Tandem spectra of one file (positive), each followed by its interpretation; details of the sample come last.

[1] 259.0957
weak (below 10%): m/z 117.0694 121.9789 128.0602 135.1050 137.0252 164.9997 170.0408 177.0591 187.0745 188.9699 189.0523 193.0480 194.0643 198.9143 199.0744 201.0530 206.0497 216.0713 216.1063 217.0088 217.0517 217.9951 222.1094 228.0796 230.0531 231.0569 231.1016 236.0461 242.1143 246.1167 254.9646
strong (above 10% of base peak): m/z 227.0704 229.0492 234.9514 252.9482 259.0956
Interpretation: Best ion formula, uncertain: C15H15O4+. Observed at 122 s.

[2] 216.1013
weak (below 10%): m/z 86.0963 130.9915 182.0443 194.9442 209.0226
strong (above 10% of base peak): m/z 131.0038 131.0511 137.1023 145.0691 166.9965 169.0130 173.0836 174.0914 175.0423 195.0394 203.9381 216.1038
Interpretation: Mass differences fit C2H2O to 174.0914. Fragments with one fitting formula: 86.0963 C5H12N+. Possible markers: 86.0963 (leucine or isoleucine immonium). No formula scored well. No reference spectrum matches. Observed at 111 s.

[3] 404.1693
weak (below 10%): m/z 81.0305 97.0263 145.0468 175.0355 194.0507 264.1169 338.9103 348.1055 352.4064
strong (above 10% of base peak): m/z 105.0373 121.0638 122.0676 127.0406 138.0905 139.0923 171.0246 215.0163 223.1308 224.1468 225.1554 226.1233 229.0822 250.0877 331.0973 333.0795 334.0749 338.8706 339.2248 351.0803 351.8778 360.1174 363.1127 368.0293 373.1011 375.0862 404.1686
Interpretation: Best ion formula, uncertain: C21H26NO7+. Observed at 126 s.

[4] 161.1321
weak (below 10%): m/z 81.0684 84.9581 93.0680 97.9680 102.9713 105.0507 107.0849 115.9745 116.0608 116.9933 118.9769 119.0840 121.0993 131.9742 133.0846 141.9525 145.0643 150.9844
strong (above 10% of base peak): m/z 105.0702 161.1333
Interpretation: Best ion formula, uncertain: C12H17+. Observed at 110 s.

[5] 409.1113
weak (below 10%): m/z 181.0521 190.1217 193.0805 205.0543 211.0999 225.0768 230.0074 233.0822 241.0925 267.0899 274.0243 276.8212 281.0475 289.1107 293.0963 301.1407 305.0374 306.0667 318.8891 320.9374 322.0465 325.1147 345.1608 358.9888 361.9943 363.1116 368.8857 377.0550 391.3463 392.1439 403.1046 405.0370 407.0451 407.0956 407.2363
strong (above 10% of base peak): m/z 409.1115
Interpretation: Best ion formula, uncertain: C17H22NaO10+. This scan alone may not settle the call. Observed at 123 s.

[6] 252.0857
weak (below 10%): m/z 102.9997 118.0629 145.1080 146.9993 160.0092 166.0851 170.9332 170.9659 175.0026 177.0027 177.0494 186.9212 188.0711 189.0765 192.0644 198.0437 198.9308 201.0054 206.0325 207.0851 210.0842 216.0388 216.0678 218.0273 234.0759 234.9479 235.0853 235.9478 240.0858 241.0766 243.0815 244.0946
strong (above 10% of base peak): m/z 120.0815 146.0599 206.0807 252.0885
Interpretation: Tentatively n-carboxyacetyl-d-phenylalanine, O=C(O)CC(=O)NC(Cc1ccccc1)C(=O)O (C12H13NO5, [M+H]+). Observed at 119 s.
Assigned peaks: m/z 120.0815 C8H10N+ | m/z 146.0599 C9H8NO+ | m/z 166.0851 C9H12NO2+ (loss of C3H2O3) | m/z 188.0711 C11H10NO2+ (loss of CH2O2 + H2O) | m/z 192.0644 C10H10NO3+ (loss of C2H4O2) | m/z 206.0807 C11H12NO3+ (loss of CH2O2) | m/z 234.0759 C12H12NO4+ (loss of H2O) | m/z 252.0885 C12H14NO5+ precursor
Candidates for C12H13NO5 [M+H]+, with the chance of each: n-carboxyacetyl-d-phenylalanine, O=C(O)CC(=O)NC(Cc1ccccc1)C(=O)O (65%) | not listed (35%)

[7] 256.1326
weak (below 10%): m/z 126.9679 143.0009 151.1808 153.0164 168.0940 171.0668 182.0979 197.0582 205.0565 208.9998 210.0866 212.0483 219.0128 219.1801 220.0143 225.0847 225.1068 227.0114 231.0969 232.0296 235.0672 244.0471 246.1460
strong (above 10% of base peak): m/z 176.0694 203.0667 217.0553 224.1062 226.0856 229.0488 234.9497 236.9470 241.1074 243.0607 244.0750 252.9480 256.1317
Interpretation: Best ion formula, uncertain: C16H18NO2+. Observed at 115 s.

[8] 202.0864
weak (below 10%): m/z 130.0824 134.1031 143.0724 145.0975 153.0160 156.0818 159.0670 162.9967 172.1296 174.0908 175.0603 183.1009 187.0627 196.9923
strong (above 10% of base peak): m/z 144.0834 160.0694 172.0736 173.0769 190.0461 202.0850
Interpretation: Best ion formula, uncertain: C12H12NO2+. Observed at 114 s.

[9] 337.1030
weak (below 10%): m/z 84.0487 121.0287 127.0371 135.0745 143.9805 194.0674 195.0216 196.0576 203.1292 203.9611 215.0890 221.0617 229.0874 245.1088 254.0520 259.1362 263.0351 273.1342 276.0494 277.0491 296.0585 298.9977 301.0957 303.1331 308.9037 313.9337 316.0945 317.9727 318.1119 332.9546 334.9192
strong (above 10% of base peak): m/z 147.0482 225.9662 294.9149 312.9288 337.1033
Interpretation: Best ion formula, uncertain: C18H18NaO5+. This scan alone may not settle the call. Observed at 114 s.

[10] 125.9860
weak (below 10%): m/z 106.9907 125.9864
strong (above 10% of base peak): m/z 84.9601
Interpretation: Reads as calcium adduct ion (CaC3H4NO2+). Observed at 116 s.

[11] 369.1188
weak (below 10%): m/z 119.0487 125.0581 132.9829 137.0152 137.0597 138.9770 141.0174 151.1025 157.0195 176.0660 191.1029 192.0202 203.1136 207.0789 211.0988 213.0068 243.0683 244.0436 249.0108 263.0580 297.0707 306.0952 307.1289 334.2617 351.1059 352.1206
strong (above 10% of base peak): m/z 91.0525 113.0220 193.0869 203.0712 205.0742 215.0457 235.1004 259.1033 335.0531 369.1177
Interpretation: Best ion formula, uncertain: C17H21O9+. This scan alone may not settle the call. Observed at 123 s.
Assigned peaks: m/z 91.0525 C7H7+ | m/z 113.0220 C5H5O3+ | m/z 119.0487 C8H7O+ | m/z 125.0581 C7H9O2+ | m/z 137.0597 C8H9O2+ | m/z 141.0174 C6H5O4+ | m/z 193.0869 C11H13O3+ | m/z 203.0712 C12H11O3+ | m/z 207.0789 C15H11O+ | m/z 243.0683 C7H15O9+ | m/z 351.1059 C17H19O8+ (loss of H2O) | m/z 369.1177 C17H21O9+ precursor

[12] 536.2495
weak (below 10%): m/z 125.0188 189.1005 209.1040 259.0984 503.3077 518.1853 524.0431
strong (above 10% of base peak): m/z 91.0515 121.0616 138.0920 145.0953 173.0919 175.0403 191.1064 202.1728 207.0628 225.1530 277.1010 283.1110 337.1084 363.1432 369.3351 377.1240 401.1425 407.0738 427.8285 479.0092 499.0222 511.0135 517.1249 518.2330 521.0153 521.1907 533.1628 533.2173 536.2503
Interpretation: Fragments with one fitting formula: 145.0953 C6H13N2O2+, 138.0920 C8H12NO+. No formula scored well. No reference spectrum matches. Observed at 123 s.

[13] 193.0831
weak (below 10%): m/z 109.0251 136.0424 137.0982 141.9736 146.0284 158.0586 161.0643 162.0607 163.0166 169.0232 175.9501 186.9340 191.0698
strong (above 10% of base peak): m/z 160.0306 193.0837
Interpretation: Best ion formula, uncertain: C9H14NaO3+. This scan alone may not settle the call. Observed at 117 s.

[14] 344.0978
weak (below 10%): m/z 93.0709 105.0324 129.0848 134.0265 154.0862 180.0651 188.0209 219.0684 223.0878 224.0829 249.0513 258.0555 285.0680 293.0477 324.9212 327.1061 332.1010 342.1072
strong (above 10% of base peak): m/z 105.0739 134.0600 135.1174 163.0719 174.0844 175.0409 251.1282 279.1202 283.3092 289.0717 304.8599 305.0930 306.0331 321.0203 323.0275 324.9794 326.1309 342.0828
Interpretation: Fragments with one fitting formula: 135.1174 C10H15+, 93.0709 C7H9+. No formula scored well. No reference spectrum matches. Observed at 118 s.

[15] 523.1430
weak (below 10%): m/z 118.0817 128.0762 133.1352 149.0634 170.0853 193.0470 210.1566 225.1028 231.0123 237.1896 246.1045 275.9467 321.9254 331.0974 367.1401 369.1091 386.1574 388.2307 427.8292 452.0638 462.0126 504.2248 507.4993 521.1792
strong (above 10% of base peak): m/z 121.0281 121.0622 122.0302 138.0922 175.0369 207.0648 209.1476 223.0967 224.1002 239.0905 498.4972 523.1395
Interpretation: [M+Na]+ of C22H28O13; a weak lead is COc1cc2ccc(=O)oc2cc1OC1OC(COC2OC(C)C(O)C(O)C2O)C(O)C(O)C1O or something close to it. This scan alone may not settle the call. Observed at 123 s.
Assigned peaks: m/z 121.0281 C7H5O2+ | m/z 121.0622 C6H10NaO+ | m/z 193.0470 C8H10NaO4+ | m/z 207.0648 C11H11O4+ | m/z 223.0967 C12H15O4+ | m/z 239.0905 C12H15O5+ | m/z 367.1401 C18H23O8+ | m/z 523.1395 C22H28NaO13+ precursor
Candidates for C22H28O13 [M+Na]+, with the chance of each: COc1cc2ccc(=O)oc2cc1OC1OC(COC2OC(C)C(O)C(O)C2O)C(O)C(O)C1O (14%) | Cc1cc(=O)c2c(O)cc(OC3OC(C)C(OC4OC(CO)C(O)C(O)C4O)C(O)C3O)cc2o1 (4%) | COc1cc2ccc(=O)oc2cc1OC1OC(CO)C(O)C(O)C1OC1OC(C)C(O)C(O)C1O (4%) | not listed (78%)

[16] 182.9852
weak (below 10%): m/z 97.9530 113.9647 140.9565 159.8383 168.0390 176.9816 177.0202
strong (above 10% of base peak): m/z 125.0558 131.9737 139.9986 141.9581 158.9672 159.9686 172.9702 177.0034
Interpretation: Reads as inorganic or metal-containing ion. This scan alone may not settle the call. Observed at 116 s.

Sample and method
Species: Citrus sinensis
MS platform: maXis 4G
Preparation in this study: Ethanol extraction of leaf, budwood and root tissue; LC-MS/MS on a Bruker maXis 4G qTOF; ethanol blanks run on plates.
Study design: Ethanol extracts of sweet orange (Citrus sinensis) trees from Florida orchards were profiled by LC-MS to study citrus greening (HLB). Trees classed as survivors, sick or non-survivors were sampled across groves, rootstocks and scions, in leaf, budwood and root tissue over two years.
Material: Roots
Strain: Hamlin scion
Extract: ethanol
Data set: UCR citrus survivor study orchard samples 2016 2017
